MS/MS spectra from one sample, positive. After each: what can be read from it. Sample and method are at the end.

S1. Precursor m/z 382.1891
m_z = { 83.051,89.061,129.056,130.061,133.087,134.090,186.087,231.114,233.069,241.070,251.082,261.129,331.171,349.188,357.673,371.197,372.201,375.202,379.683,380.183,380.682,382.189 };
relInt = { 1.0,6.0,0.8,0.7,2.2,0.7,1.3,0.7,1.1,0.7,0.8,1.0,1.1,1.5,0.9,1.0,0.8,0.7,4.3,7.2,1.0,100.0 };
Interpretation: Fragments with one fitting formula: 133.087 C6H13O3+, 129.056 C6H9O3+. No confident formula. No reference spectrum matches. Elutes at 4.6 min.

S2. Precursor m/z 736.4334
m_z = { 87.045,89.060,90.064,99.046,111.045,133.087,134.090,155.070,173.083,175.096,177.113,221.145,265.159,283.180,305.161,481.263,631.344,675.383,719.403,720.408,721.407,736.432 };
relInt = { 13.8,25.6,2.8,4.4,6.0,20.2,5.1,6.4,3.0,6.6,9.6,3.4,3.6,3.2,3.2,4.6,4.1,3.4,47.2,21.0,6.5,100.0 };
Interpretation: Ion formula probably C32H66NO17+. Elutes at 4.6 min.

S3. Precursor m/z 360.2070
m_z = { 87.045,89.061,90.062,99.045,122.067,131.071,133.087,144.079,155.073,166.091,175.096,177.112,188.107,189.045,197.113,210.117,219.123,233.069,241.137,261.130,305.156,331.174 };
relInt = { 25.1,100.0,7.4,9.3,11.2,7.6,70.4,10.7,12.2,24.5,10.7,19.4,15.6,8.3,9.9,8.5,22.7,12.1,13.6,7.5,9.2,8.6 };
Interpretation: Fragments with one fitting formula: 133.087 C6H13O3+, 131.071 C6H11O3+, 99.045 C5H7O2+, 89.061 C4H9O2+, 87.045 C4H7O2+. No confident formula. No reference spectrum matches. Elutes at 4.6 min.

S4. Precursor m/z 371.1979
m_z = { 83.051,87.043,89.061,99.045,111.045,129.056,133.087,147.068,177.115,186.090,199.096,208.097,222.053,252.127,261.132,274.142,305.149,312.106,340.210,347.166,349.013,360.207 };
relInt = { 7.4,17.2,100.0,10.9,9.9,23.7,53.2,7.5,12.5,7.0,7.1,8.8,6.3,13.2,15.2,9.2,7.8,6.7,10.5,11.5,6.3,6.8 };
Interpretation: Fragments with one fitting formula: 133.087 C6H13O3+, 129.056 C6H9O3+, 111.045 C6H7O2+, 99.045 C5H7O2+, 89.061 C4H9O2+. No confident formula. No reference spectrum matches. Elutes at 4.6 min.

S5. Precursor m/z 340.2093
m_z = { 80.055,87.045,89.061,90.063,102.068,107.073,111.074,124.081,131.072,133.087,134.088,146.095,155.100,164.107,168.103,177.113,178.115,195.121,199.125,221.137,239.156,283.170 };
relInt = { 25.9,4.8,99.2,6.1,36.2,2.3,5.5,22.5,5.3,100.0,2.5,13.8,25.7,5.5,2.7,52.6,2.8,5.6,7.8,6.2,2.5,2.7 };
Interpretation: Fragments with one fitting formula: 133.087 C6H13O3+, 89.061 C4H9O2+. No confident formula. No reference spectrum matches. Elutes at 4.6 min.

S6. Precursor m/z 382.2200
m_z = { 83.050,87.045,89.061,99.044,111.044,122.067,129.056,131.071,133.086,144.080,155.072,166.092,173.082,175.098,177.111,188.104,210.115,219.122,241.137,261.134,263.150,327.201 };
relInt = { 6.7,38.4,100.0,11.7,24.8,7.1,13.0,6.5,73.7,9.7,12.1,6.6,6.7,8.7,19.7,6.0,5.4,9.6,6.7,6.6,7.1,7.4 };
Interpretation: Ion formula probably C18H33NNaO6+. This ion alone may not settle the call. Elutes at 4.6 min.
Peak assignments: 263.150 = C12H23O6+; 261.134 = C12H21O6+; 175.098 = C8H15O4+; 173.082 = C8H13O4+; 155.072 = C8H11O3+; 133.086 = C6H13O3+; 131.071 = C6H11O3+; 129.056 = C6H9O3+; 111.044 = C6H7O2+; 99.044 = C5H7O2+; 89.061 = C4H9O2+; 87.045 = C4H7O2+; 83.050 = C5H7O+

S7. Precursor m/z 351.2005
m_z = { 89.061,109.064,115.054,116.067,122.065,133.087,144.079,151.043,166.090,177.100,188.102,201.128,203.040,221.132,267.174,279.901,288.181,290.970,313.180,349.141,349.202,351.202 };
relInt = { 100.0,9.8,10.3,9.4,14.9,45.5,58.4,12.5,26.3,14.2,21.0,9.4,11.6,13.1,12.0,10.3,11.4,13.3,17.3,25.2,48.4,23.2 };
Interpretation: Fragments with one fitting formula: 133.087 C6H13O3+, 115.054 C9H7+. No confident formula. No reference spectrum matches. Elutes at 4.6 min.

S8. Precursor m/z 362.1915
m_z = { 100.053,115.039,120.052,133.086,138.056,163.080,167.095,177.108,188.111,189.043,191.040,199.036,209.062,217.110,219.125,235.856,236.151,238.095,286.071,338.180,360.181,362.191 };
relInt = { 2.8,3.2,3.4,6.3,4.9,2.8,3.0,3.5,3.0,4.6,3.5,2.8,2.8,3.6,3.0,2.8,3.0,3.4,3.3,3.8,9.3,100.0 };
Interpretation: Fragments with one fitting formula: 138.056 C7H8NO2+, 115.039 C5H7O3+. No confident formula. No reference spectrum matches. Elutes at 4.6 min.

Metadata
Source: Mus musculus
Acquired on: maXis 4G
Preparation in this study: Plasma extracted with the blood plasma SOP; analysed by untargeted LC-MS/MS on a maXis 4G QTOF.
Group: germ-free mouse
Data set: Nobel twin study blood plasma
